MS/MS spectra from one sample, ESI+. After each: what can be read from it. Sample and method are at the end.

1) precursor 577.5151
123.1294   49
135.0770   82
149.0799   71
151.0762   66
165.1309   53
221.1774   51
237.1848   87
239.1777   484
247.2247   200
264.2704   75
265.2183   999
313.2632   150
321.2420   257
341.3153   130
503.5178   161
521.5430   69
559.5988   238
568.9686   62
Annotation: Best ion formula, uncertain: C37H69O4+. A better scan would help confirm this. Elutes at 54.3 min.

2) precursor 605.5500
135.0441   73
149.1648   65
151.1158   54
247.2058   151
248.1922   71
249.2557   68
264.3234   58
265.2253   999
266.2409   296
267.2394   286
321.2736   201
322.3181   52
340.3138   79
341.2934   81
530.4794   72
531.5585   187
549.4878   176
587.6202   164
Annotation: The ion is C39H73O4+. A better scan would help confirm this. Elutes at 53.8 min.

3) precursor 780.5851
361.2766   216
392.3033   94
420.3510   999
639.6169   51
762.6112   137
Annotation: Best ion formula, uncertain: C45H83NO7P+. Class: Glycerophospholipids. Elutes at 53.6 min.

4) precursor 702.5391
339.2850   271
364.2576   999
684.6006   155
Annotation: The ion is C39H77NO7P+. Elutes at 54.0 min.

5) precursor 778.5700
184.0067   64
387.2798   422
390.2973   76 [C24H40NO3+]
392.2832   999
393.3226   49
418.2897   53
637.6064   194
654.6481   44
735.6042   88
760.6299   171
Annotation: The ion is C45H81NO7P+. Class: Glycerophospholipids. A better scan would help confirm this. Elutes at 54.4 min.

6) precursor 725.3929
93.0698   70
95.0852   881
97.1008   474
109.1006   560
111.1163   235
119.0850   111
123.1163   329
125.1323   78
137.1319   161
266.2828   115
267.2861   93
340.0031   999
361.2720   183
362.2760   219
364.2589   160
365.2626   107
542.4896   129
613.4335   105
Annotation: Low-mass fragments fit 137.1319 C10H17+, 125.1323 C9H17+, 123.1163 C9H15+, 119.0850 C9H11+, 111.1163 C8H15+, 109.1006 C8H13+, 97.1008 C7H13+, 95.0852 C7H11+, 93.0698 C7H9+. Formula: undetermined. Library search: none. Elutes at 54.1 min.

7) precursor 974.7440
632.8237   152
650.6782   999 [C43H88NO2+]
812.7933   104
838.6909   189
956.8556   240
Annotation: Likely the lipid Hex2Cer 42:1;O2 (C54H103NO13, [M+H]+). A better scan would help confirm this. Elutes at 54.0 min.

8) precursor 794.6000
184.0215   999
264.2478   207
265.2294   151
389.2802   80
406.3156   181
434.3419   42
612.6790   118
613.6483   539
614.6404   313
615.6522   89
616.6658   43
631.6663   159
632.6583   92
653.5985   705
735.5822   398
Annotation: Best ion formula, uncertain: C46H85NO7P+. A better scan would help confirm this. Elutes at 54.5 min.

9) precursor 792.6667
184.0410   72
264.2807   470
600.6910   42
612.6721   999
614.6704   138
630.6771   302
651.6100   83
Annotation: The ion is C48H90NO7+. A better scan would help confirm this. Elutes at 54.1 min.

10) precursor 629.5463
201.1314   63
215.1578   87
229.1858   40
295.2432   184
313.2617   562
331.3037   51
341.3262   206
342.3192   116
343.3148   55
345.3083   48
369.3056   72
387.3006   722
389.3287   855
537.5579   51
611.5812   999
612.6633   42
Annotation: The ion is C41H73O4+. A better scan would help confirm this. Much of the strong signal is not assigned to this ion. Elutes at 53.8 min.

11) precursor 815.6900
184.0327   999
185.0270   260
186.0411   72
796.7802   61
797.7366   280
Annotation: Best ion formula, uncertain: C51H92NO6+. What was isolated is the M+1 isotope of that ion. Elutes at 53.8 min.

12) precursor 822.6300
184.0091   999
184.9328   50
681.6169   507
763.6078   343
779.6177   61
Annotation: Best ion formula, uncertain: C48H89NO7P+. A better scan would help confirm this. Elutes at 54.0 min.

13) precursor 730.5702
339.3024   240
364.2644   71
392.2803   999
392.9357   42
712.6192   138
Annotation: The ion is C41H81NO7P+. Elutes at 53.6 min.

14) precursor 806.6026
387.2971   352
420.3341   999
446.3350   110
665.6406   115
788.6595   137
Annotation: The ion is C47H85NO7P+. Class: Glycerophospholipids. A better scan would help confirm this. Elutes at 53.8 min.

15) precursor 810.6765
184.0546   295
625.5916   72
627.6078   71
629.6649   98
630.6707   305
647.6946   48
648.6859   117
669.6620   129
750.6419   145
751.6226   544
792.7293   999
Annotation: Best ion formula, uncertain: C48H92NO8+. A better scan would help confirm this. Much of the strong signal is not assigned to this ion. Elutes at 54.0 min.

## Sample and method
Source: Homo sapiens
MS platform: LTQ Orbitrap Velos
Preparation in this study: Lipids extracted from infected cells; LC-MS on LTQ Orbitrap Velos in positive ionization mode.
Time: 72 h post-infection
Method: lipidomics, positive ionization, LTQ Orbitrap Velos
Material: cells
Strain: 2B4
Dose: MOI 5
Treatment: icSARS-CoV infection
Study: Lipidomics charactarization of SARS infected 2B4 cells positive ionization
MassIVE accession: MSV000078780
